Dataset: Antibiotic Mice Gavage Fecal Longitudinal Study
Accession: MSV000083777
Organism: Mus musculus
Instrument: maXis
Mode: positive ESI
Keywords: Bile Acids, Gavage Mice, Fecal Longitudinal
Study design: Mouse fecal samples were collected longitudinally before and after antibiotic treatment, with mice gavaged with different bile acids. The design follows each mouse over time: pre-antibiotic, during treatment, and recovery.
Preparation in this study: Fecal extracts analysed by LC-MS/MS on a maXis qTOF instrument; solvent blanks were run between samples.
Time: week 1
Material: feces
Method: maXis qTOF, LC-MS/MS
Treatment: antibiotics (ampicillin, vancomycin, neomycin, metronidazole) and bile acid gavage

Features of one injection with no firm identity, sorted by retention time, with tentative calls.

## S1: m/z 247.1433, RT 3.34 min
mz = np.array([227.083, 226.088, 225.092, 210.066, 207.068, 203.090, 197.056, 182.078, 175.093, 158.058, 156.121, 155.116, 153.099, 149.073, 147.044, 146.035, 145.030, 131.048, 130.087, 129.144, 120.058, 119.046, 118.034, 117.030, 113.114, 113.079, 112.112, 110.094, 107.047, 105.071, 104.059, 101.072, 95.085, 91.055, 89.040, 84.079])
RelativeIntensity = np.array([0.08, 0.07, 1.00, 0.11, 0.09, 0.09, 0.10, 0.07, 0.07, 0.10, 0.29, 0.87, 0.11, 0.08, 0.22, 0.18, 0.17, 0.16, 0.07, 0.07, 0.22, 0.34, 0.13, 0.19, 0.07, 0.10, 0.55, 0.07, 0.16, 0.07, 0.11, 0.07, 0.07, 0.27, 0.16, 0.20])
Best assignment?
Low-mass fragments fit 130.087 C6H12NO2+, 112.112 C7H14N+, 95.085 C7H11+, 91.055 C7H7+. Often a marker: 91.055 (benzyl or tropylium); isomers are possible.

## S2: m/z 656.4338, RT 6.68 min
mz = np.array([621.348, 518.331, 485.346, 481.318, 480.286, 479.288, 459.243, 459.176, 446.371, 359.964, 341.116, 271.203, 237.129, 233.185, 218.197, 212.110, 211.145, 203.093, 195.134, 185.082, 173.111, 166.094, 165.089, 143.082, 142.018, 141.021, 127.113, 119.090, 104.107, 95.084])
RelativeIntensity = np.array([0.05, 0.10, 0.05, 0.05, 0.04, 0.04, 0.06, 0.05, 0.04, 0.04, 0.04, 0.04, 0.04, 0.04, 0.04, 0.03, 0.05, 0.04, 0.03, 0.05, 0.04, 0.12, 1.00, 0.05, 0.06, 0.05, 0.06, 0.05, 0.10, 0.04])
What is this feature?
Tentative composition C35H62NO10+. Another ion of the same compound would help confirm this.

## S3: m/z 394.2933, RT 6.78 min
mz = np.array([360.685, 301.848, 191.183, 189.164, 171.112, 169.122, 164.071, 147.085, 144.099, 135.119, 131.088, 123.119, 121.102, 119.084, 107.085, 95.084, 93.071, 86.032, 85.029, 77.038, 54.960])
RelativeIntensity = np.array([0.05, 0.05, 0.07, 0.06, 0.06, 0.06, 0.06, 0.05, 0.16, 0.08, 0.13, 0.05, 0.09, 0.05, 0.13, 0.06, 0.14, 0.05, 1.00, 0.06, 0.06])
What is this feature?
Tentative composition C23H40NO4+. This scan alone may not settle the call.
Peak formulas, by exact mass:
- 189.164: C14H21+
- 169.122: C10H17O2+
- 164.071: C9H10NO2+
- 121.102: C9H13+
- 107.085: C8H11+
- 85.029: C4H5O2+
- 77.038: C6H5+

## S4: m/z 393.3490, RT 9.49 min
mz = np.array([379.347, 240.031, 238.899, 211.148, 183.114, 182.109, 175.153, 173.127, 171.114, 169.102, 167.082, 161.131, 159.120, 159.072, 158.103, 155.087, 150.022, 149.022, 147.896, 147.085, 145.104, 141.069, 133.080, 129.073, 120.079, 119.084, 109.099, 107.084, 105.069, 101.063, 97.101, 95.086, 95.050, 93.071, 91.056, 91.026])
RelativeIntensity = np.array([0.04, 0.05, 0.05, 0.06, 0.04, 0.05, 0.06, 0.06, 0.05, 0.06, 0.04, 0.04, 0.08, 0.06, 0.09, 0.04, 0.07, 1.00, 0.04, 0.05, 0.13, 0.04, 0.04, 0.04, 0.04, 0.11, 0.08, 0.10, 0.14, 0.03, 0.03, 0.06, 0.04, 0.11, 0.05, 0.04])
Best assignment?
Low-mass fragments fit 169.102 C13H13+, 105.069 C8H9+, 95.086 C7H11+.

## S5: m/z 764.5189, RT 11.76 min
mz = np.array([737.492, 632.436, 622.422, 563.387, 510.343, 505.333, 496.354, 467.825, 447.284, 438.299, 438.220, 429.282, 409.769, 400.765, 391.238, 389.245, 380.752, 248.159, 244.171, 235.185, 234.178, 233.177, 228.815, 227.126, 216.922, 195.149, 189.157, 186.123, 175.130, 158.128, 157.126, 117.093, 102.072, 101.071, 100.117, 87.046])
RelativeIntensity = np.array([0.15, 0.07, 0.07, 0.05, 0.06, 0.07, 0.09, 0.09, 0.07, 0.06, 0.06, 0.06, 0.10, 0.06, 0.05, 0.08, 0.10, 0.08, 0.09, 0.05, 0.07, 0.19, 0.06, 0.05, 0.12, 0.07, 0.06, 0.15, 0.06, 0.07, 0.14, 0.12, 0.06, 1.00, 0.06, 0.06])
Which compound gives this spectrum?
Low-mass fragments fit 158.128 C7H16N3O+, 101.071 C4H9N2O+.
